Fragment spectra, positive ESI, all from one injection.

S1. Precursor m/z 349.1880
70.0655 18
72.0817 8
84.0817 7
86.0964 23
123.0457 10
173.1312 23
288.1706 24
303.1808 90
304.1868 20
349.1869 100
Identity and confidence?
By mass alone: 86.0964 C5H12N+, 84.0817 C5H10N+, 72.0817 C4H10N+, 70.0655 C4H8N+. Ranked ion formulas (unconfirmed): C17H25N4O4+, score 0.09. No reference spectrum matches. Retention 1.8 min.

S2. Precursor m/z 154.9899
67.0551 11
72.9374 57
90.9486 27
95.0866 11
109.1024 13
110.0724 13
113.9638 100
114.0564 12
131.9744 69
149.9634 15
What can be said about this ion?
Likely inorganic or metal-containing ion. Retention 1.8 min.

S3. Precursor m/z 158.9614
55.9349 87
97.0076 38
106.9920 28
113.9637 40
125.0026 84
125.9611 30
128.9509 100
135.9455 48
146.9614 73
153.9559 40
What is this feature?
Likely inorganic or metal-containing ion. Retention 1.8 min.

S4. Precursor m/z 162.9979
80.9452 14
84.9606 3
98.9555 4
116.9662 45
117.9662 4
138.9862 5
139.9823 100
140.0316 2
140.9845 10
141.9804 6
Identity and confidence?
Likely inorganic or metal-containing ion. Retention 1.8 min.

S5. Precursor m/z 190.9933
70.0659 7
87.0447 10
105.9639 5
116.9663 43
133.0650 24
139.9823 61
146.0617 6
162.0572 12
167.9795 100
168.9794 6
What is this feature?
Likely inorganic or metal-containing ion. Retention 1.8 min.

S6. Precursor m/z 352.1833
70.0661 21 C4H8N+
72.0810 19 C4H10N+
86.0964 100 C5H12N+
102.0560 17 C4H8NO2+
136.0778 32
143.1180 58 C7H15N2O+
165.0567 18 C12H7N+•
171.1129 20 C8H15N2O2+ (C9H11NO3 lost)
176.0742 24
182.0841 35 C12H10N2+•
Identity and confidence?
Tentative composition C17H26N3O5+. Retention 1.8 min.
Structure candidates for C17H25N3O5 [M+H]+, most likely first: 0.10 Gly-Leu-Tyr, CC(C)CC(NC(=O)CN)C(=O)NC(Cc1ccc(O)cc1)C(=O)O | 0.04 Gly-Ile-Tyr, CCC(C)C(NC(=O)CN)C(=O)NC(Cc1ccc(O)cc1)C(=O)O | 0.03 Ile-Gly-Tyr, CCC(C)C(N)C(=O)NCC(=O)NC(Cc1ccc(O)cc1)C(=O)O | 0.03 Leu-Gly-Tyr, CC(C)CC(N)C(=O)NCC(=O)NC(Cc1ccc(O)cc1)C(=O)O | 0.80 not listed

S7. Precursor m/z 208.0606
70.0658 4
84.0816 3
84.9606 8
149.0598 15 C9H9O2+ (CHNO2 lost)
162.0549 100 C9H8NO2+ (CH2O2 lost)
163.0588 14
184.9697 15
186.9671 5
190.0504 11 C10H8NO3+ (H2O lost)
203.9386 10
Best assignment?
Ion C10H10NO4+, likely [M+H]+ of C10H9NO4; structure open. Retention 1.8 min.

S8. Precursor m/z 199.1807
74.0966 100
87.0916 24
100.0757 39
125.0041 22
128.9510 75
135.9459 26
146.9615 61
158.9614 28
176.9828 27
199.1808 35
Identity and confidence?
Ion C11H23N2O+, likely [M+H]+ of C11H22N2O; structure open. Much of the strong signal is not assigned to this ion. Retention 1.8 min.

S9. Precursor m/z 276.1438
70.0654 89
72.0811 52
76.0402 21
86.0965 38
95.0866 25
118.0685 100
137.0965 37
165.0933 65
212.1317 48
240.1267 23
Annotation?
Ion formula C12H22NO6+; adduct and structure open. A better scan would help confirm this. Retention 1.8 min.

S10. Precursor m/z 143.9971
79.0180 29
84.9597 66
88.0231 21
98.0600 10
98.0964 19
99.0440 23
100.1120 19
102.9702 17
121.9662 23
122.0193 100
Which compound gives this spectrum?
Likely inorganic or metal-containing ion. A better scan would help confirm this. Retention 1.9 min.

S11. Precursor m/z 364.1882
70.0654 18 C4H8N+
72.0811 14 C4H10N+
86.0964 54 C5H12N+
101.0709 15 C4H9N2O+
120.0810 9 C8H10N+
150.0585 9 C5H12NO2S+
157.1338 17 C8H17N2O+
187.1443 100 C9H19N2O2+ (C6H11NO3S lost)
188.1506 11
215.1392 21 C10H19N2O3+ (C5H11NO2S lost)
What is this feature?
[M+H]+ of C15H29N3O5S; a weak lead is Ile-Thr-Met, CCC(C)C(N)C(=O)NC(C(=O)NC(CCSC)C(=O)O)C(C)O or something close to it. Retention 1.9 min.

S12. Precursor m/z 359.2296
72.0810 9 C4H10N+
86.0965 100 C5H12N+
87.0998 5
118.0864 5 C5H12NO2+
131.1180 18 C6H15N2O+
183.1132 9 C9H15N2O2+ (C7H16N2O3 lost)
225.1233 9 C11H17N2O3+ (C5H14N2O2 lost)
228.1340 14 C10H18N3O3+ (C6H13NO2 lost)
229.1179 9 C10H17N2O4+ (C6H14N2O lost)
242.1495 23 C11H20N3O3+ (C5H11NO2 lost)
What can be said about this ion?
[M+H]+ of C16H30N4O5; a weak lead is Ile-Gln-Val, CCC(C)C(N)C(=O)NC(CCC(N)=O)C(=O)NC(C(=O)O)C(C)C or something close to it. Likely class: Carboxylic acids and derivatives. Retention 1.9 min.
Structure candidates for C16H30N4O5 [M+H]+, most likely first: 0.38 Ile-Gln-Val, CCC(C)C(N)C(=O)NC(CCC(N)=O)C(=O)NC(C(=O)O)C(C)C | 0.11 Leu-Gln-Val, CC(C)CC(N)C(=O)NC(CCC(N)=O)C(=O)NC(C(=O)O)C(C)C | 0.51 not listed

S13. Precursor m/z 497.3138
70.0653 45 C4H8N+
86.0974 24 C5H12N+
112.1122 44 C7H14N+
129.1403 27
140.0697 20 C7H10NO2+
155.1194 12
204.1048 20
217.1216 30 C14H17O2+
377.2616 32 C25H33N2O+ (C3H8N2O3 lost)
497.3127 100 precursor
Identity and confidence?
Ion C28H41N4O4+, likely [M+H]+ of C28H40N4O4; structure open. Retention 1.9 min.
Structure candidates for C28H40N4O4 [M+H]+, most likely first: 0.20 O=C1CC(c2ccc(O)cc2)NCCCNCCCCN(C(=O)CCc2ccc(O)cc2)CCCN1 (in silico) | 0.80 not listed

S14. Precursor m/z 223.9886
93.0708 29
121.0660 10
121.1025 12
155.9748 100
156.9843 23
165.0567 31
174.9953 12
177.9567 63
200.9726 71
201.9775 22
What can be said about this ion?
Likely inorganic or metal-containing ion. Retention 1.9 min.

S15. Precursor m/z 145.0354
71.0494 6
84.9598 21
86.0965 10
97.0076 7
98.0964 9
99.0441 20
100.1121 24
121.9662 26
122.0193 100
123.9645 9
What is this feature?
No formula scored well. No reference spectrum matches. Retention 1.9 min.

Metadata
Organism: Mus musculus
Acquired on: Q-Exactive
Preparation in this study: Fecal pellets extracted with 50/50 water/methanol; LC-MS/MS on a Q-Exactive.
Sample: treatment: room air control; cage: 12; time: collection 3; extract: 50/50 water/methanol; dose: 4 weeks; medium: high-fat diet; latitude and longitude as deposited: 32.84 N, 117.26 W; genotype: LDLR knockout; setting: On counter; material: feces
Data set: Mouse Fecal Metabolites
